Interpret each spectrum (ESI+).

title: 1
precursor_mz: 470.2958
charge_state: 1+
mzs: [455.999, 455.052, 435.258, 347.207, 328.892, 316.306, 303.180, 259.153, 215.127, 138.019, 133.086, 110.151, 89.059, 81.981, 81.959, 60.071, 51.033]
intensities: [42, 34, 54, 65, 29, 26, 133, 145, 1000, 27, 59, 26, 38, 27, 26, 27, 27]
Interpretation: Ion formula probably C21H44NO10+. This ion alone may not settle the call. (p = 0.75). Eluted at 5.7 min.
Peaks:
m/z 435.258 C21H39O9+ loss of H2O + NH3
m/z 215.127 C11H19O4+

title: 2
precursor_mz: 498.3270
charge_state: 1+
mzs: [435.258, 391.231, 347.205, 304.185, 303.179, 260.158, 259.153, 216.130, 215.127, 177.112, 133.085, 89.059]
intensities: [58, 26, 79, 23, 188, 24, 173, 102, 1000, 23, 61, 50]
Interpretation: Likely formula C23H44O10 ([M+NH4]+, ion C23H48NO10+). (p = 0.76). Eluted at 5.7 min.
Peaks:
m/z 435.258 C21H39O9+ loss of C2H9NO
m/z 259.153 C13H23O5+
m/z 215.127 C11H19O4+
m/z 89.059 C4H9O2+

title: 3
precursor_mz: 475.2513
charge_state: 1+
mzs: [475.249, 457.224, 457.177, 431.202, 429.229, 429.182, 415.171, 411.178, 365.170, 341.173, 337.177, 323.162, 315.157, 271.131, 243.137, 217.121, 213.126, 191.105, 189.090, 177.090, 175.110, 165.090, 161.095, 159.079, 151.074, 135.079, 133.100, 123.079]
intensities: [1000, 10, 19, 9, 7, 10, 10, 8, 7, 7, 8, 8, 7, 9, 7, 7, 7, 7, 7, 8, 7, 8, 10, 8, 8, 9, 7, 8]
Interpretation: Likely formula C21H40O10 ([M+Na]+, ion C21H40NaO10+). This ion alone may not settle the call. (p = 0.90). Eluted at 5.8 min.
Peaks:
m/z 475.249 C21H40NaO10+ precursor
m/z 243.137 C16H19O2+
m/z 217.121 C14H17O2+
m/z 213.126 C15H17O+
m/z 191.105 C12H15O2+
m/z 189.090 C12H13O2+
m/z 177.090 C11H13O2+
m/z 175.110 C12H15O+
m/z 165.090 C10H13O2+
m/z 161.095 C11H13O+
m/z 159.079 C11H11O+
m/z 151.074 C9H11O2+
m/z 135.079 C9H11O+
m/z 123.079 C8H11O+

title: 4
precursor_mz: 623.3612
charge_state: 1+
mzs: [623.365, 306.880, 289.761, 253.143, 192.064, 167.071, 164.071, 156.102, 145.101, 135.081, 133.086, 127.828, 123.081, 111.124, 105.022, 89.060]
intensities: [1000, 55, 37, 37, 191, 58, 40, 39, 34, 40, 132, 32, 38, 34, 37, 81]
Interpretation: Low-mass fragments fit 156.102 C8H14NO2+, 145.101 C11H13+, 89.060 C4H9O2+. Eluted at 5.8 min.

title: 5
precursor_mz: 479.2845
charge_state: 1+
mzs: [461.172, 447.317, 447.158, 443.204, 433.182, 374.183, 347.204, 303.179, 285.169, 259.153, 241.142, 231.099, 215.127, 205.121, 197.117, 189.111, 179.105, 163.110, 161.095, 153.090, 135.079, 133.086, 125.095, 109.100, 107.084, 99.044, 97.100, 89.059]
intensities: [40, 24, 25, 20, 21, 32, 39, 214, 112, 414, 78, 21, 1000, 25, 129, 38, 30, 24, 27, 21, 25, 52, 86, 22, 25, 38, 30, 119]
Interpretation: Likely formula C23H42O10 ([M+H]+, ion C23H43O10+). (p = 0.87). Eluted at 5.9 min.
Structure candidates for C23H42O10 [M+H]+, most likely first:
O=C1CCCCCCCC(=O)OCCOCCOCCOCCOCCOCCOCCO1 (in silico), p=0.22
other, p=0.78
Peaks:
m/z 303.179 C15H27O6+
m/z 285.169 C15H25O5+
m/z 259.153 C13H23O5+
m/z 241.142 C13H21O4+
m/z 215.127 C11H19O4+
m/z 197.117 C11H17O3+
m/z 125.095 C8H13O+
m/z 89.059 C4H9O2+

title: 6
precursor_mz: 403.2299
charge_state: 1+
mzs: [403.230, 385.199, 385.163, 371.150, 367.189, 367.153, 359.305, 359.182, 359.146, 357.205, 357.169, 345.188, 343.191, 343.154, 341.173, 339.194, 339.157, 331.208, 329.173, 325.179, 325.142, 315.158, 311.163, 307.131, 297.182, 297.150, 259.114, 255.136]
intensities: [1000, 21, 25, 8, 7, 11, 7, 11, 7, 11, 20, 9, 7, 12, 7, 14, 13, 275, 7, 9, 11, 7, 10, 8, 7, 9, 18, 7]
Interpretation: Composition C18H36NaO8+; not identified further. This scan alone may not settle the call. (p = 0.93). Eluted at 5.9 min.
Peaks:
m/z 403.230 C18H36NaO8+ precursor
m/z 331.208 C15H32NaO6+ loss of C3H4O2
m/z 259.114 C10H20NaO6+

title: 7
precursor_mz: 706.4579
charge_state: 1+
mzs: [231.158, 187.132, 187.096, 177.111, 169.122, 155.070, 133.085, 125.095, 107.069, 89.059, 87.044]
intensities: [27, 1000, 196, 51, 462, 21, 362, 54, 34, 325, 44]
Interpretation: Likely formula C32H64O15 ([M+NH4]+, ion C32H68NO15+). (p = 0.89). Eluted at 5.9 min.
Structure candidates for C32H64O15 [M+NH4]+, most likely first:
O=C(CCCCCCCO)OCCOCCOCCOCCOCCOCCOCCOCCOCCOCCOCCOCCO (in silico), p=0.19
other, p=0.81
Peaks:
m/z 187.132 C10H19O3+
m/z 187.096 C9H15O4+
m/z 177.111 C8H17O4+
m/z 169.122 C10H17O2+
m/z 125.095 C8H13O+
m/z 89.059 C4H9O2+
m/z 87.044 C4H7O2+

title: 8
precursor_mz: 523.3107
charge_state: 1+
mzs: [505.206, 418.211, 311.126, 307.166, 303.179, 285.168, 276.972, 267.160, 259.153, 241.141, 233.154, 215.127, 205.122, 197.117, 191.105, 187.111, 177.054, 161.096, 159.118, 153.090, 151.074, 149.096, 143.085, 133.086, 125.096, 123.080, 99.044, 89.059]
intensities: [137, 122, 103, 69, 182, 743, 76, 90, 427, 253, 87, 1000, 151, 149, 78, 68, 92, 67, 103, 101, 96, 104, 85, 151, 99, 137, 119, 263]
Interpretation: Ion formula probably C25H47O11+. This ion alone may not settle the call. (p = 0.53). Eluted at 6.0 min.
Peaks:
m/z 303.179 C15H27O6+
m/z 285.168 C15H25O5+
m/z 259.153 C13H23O5+
m/z 215.127 C11H19O4+
m/z 205.122 C13H17O2+
m/z 197.117 C11H17O3+
m/z 191.105 C12H15O2+
m/z 187.111 C13H15O+
m/z 177.054 C10H9O3+
m/z 161.096 C11H13O+
m/z 153.090 C9H13O2+
m/z 151.074 C9H11O2+
m/z 149.096 C10H13O+
m/z 143.085 C11H11+
m/z 125.096 C8H13O+
m/z 123.080 C8H11O+
m/z 99.044 C5H7O2+
m/z 89.059 C4H9O2+

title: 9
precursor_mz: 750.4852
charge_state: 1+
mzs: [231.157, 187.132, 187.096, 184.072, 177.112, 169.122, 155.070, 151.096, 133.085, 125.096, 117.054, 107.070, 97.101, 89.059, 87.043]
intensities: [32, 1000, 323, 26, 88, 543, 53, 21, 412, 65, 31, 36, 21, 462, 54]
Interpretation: Ion formula probably C34H72NO16+. (p = 0.58). Eluted at 6.0 min.
Structure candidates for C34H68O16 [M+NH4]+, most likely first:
O=C(CCCCCCCO)OCCOCCOCCOCCOCCOCCOCCOCCOCCOCCOCCOCCOCCO (in silico), p=0.15
other, p=0.85
Peaks:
m/z 187.132 C10H19O3+
m/z 187.096 C9H15O4+
m/z 177.112 C8H17O4+
m/z 169.122 C10H17O2+
m/z 155.070 C8H11O3+
m/z 125.096 C8H13O+
m/z 89.059 C4H9O2+
m/z 87.043 C4H7O2+

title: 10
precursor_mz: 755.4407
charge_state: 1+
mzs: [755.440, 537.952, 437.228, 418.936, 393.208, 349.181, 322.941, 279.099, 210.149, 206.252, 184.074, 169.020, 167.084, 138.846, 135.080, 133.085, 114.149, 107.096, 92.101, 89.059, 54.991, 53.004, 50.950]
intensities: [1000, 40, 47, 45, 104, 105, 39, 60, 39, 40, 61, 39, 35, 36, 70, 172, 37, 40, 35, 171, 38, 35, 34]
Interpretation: Low-mass fragments fit 135.080 C9H11O+, 89.059 C4H9O2+. Eluted at 6.0 min.

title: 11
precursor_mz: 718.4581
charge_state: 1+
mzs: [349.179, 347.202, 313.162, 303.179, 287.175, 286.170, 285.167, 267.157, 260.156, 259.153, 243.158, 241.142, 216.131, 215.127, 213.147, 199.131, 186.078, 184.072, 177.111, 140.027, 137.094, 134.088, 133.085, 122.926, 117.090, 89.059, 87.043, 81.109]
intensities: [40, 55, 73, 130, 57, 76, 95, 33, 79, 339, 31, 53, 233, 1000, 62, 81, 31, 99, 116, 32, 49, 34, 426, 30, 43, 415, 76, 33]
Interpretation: Likely formula C33H64O15 ([M+NH4]+, ion C33H68NO15+). (p = 0.88). Eluted at 6.2 min.
Peaks:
m/z 349.179 C23H25O3+
m/z 313.162 C16H25O6+
m/z 303.179 C15H27O6+
m/z 259.153 C13H23O5+
m/z 241.142 C13H21O4+
m/z 215.127 C11H19O4+
m/z 213.147 C12H21O3+
m/z 199.131 C11H19O3+
m/z 177.111 C8H17O4+
m/z 117.090 C6H13O2+
m/z 89.059 C4H9O2+
m/z 87.043 C4H7O2+

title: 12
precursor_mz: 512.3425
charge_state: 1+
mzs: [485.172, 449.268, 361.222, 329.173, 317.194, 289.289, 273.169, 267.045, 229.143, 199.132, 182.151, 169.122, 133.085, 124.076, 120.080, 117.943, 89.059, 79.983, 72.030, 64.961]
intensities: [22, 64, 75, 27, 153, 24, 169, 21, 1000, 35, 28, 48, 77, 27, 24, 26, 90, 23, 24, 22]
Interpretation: Ion formula probably C24H50NO10+. This ion alone may not settle the call. (p = 0.64). Eluted at 6.3 min.
Peaks:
m/z 273.169 C14H25O5+
m/z 229.143 C12H21O4+
m/z 169.122 C10H17O2+
m/z 89.059 C4H9O2+

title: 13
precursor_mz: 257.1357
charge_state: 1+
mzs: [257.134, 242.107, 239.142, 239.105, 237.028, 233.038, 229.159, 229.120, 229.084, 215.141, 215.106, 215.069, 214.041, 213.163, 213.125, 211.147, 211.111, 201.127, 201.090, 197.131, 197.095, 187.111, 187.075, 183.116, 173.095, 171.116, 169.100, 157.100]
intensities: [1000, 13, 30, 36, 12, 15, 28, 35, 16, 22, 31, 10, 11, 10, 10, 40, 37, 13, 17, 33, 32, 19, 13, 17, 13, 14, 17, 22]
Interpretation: Composition C11H22NaO5+; not identified further. This ion alone may not settle the call. Eluted at 6.3 min.

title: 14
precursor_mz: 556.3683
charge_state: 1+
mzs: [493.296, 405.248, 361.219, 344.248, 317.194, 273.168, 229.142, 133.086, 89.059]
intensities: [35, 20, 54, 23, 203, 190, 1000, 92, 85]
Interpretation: Likely formula C26H50O11 ([M+NH4]+, ion C26H54NO11+). (p = 0.77). Eluted at 6.4 min.
Peaks:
m/z 273.168 C14H25O5+
m/z 229.142 C12H21O4+
m/z 89.059 C4H9O2+

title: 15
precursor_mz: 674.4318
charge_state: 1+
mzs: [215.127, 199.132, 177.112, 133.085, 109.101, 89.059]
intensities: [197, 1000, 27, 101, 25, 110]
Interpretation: Likely formula C31H60O14 ([M+NH4]+, ion C31H64NO14+). (p = 0.75). Eluted at 6.7 min.
Peaks:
m/z 215.127 C11H19O4+
m/z 199.132 C11H19O3+
m/z 89.059 C4H9O2+

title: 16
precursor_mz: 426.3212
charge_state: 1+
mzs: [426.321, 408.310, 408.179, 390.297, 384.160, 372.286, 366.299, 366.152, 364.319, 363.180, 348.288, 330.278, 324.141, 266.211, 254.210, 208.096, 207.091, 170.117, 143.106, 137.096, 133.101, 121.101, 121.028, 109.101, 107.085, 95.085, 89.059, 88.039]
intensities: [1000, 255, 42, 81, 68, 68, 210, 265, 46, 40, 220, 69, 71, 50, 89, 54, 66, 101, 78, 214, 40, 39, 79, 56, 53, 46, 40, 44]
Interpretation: Composition C24H44NO5+; not identified further. (p = 1.00). Eluted at 6.8 min.
Peaks:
m/z 426.321 C24H44NO5+ precursor
m/z 408.310 C24H42NO4+ loss of H2O
m/z 366.299 C22H40NO3+ loss of C2H4O2
m/z 364.319 C23H42NO2+ loss of CH2O3
m/z 348.288 C22H38NO2+ loss of C2H6O3
m/z 330.278 C22H36NO+ loss of C2H8O4
m/z 266.211 C16H28NO2+
m/z 254.210 C15H28NO2+
m/z 208.096 C11H14NO3+
m/z 170.117 C9H16NO2+
m/z 143.106 C8H15O2+
m/z 137.096 C9H13O+
m/z 121.101 C9H13+
m/z 121.028 C7H5O2+
m/z 109.101 C8H13+
m/z 107.085 C8H11+
m/z 95.085 C7H11+
m/z 88.039 C3H6NO2+

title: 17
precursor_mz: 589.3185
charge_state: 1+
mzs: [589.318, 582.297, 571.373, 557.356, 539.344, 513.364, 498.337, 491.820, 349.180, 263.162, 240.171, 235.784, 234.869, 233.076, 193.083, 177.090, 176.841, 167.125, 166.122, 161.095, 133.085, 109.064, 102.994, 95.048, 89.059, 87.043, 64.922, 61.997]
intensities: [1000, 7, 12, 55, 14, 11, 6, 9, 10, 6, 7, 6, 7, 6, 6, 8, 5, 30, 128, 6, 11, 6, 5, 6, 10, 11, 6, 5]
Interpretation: Low-mass fragments fit 166.122 C10H16NO+, 89.059 C4H9O2+, 87.043 C4H7O2+. Eluted at 6.8 min.

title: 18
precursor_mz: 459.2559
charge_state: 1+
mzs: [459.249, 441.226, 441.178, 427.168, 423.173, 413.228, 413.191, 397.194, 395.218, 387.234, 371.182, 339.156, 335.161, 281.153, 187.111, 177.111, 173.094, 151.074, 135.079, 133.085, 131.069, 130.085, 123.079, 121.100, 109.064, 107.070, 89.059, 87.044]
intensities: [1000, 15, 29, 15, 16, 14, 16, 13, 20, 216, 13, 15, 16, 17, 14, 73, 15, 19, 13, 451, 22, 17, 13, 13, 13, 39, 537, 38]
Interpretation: Low-mass fragments fit 107.070 C4H11O3+, 89.059 C4H9O2+, 87.044 C4H7O2+. Eluted at 6.8 min.

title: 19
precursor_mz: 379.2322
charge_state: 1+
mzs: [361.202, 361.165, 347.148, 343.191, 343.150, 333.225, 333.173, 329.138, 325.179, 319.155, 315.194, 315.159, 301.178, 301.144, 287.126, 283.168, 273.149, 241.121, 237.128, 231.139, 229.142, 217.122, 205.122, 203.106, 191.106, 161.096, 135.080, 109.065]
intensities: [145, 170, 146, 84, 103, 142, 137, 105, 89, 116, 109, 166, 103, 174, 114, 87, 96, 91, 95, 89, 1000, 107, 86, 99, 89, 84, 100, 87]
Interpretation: Composition C18H35O8+; not identified further. This scan alone may not settle the call. Eluted at 6.8 min.

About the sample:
Source given for the study: environmental samples
Acquired on: LTQ Orbitrap Elite
This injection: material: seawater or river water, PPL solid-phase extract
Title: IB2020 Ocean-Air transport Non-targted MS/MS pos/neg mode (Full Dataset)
